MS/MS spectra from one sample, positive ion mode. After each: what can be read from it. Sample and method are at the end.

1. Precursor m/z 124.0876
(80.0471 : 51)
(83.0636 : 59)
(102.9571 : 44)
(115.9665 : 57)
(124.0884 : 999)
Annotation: Tentative composition C6H10N3+. This scan alone may not settle the call. It comes off at 9.7 min.

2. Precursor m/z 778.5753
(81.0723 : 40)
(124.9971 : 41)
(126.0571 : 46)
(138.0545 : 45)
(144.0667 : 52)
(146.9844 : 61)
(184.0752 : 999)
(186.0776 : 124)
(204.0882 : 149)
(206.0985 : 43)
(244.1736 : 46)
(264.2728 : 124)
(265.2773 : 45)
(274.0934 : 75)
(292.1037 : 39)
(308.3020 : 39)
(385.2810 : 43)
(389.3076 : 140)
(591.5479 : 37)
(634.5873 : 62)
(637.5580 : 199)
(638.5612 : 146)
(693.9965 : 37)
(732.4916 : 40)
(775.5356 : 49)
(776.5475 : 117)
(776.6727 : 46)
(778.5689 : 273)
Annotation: Tentative composition C45H81NO7P+. Likely class: Glycerophospholipids. It comes off at 9.7 min.
Peak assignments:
m/z 138.0545 C7H8NO2+
m/z 144.0667 C6H10NO3+
m/z 146.9844 C4H4O4P+
m/z 184.0752 C12H10NO+
m/z 389.3076 C25H41O3+
m/z 637.5580 C43H73O3+
m/z 778.5689 C45H81NO7P+ precursor

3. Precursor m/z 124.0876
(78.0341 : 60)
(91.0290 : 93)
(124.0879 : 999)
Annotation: Tentative composition C6H10N3+. This scan alone may not settle the call. It comes off at 9.7 min.

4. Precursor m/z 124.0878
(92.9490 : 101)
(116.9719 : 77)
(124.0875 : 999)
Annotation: The ion is C6H10N3+. This scan alone may not settle the call. It comes off at 9.7 min.

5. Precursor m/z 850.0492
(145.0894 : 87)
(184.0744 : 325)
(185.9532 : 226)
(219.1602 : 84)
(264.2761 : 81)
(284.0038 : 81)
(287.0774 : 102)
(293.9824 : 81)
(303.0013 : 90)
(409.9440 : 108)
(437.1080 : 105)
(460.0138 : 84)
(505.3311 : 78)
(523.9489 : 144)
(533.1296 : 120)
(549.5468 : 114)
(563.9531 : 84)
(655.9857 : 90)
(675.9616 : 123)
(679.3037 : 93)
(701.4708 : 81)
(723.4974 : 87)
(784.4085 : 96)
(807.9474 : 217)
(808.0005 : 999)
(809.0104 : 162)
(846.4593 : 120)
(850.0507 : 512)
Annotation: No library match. Formula: undetermined. Mass differences fit C3H6 to 808.0005. It comes off at 9.8 min.

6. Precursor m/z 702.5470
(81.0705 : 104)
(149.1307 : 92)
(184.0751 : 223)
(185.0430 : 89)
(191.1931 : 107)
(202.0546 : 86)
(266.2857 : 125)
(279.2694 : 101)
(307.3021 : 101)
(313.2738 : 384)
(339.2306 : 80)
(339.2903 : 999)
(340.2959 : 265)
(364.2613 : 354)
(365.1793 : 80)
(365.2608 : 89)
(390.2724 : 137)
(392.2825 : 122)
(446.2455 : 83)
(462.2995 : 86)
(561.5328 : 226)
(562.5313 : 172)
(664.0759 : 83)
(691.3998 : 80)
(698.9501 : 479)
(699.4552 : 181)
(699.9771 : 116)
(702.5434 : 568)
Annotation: Tentative composition C39H77NO7P+. It comes off at 9.8 min.
Peak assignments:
m/z 81.0705 C6H9+
m/z 266.2857 C18H36N+
m/z 279.2694 C19H35O+
m/z 313.2738 C19H37O3+
m/z 339.2306 C16H36O5P+
m/z 339.2903 C21H39O3+
m/z 364.2613 C18H39NO4P+
m/z 462.2995 C23H45NO6P+
m/z 562.5313 C33H73NO3P+
m/z 702.5434 C39H77NO7P+ precursor

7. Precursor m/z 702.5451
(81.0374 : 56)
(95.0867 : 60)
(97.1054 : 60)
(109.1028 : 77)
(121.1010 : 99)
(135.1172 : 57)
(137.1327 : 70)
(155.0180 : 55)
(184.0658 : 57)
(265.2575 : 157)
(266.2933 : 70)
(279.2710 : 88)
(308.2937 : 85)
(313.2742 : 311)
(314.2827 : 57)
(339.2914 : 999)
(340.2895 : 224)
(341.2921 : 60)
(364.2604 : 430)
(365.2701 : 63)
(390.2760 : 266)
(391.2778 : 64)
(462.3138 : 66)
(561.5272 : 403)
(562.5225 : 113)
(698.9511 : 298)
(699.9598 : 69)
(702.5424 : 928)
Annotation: Likely the lipid PE O-34:2 (C39H76NO7P, [M+H]+). It comes off at 9.8 min.
Peak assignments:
m/z 95.0867 C7H11+
m/z 121.1010 C9H13+
m/z 135.1172 C10H15+
m/z 137.1327 C10H17+
m/z 313.2742 C19H37O3+
m/z 339.2914 C21H39O3+
m/z 364.2604 C18H39NO4P+
m/z 365.2701 C22H37O4+
m/z 390.2760 C20H41NO4P+
m/z 561.5272 C37H69O3+
m/z 562.5225 C36H68NO3+
m/z 702.5424 C39H77NO7P+ precursor

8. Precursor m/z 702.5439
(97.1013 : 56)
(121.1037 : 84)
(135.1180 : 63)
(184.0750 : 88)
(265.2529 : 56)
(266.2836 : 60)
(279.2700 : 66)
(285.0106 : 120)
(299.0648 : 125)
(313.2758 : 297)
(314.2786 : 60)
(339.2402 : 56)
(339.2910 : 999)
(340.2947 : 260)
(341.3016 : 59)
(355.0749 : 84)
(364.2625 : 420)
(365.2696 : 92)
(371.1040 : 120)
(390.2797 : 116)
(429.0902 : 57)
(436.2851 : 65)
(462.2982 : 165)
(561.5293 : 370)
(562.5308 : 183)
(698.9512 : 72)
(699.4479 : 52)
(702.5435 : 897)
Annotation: The ion is C39H77NO7P+. Likely class: Glycerophospholipids. This scan alone may not settle the call. It comes off at 9.9 min.
Peak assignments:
m/z 97.1013 C7H13+
m/z 135.1180 C10H15+
m/z 265.2529 C18H33O+
m/z 266.2836 C18H36N+
m/z 279.2700 C19H35O+
m/z 313.2758 C19H37O3+
m/z 339.2910 C21H39O3+
m/z 365.2696 C22H37O4+
m/z 390.2797 C20H41NO4P+
m/z 436.2851 C21H43NO6P+
m/z 462.2982 C23H45NO6P+
m/z 702.5435 C39H77NO7P+ precursor

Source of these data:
Source: Mus musculus
Mass spectrometer: Bruker impact HD (Q-TOF)
Material: maternal brain
Time: embryonic day 17.5
Dataset: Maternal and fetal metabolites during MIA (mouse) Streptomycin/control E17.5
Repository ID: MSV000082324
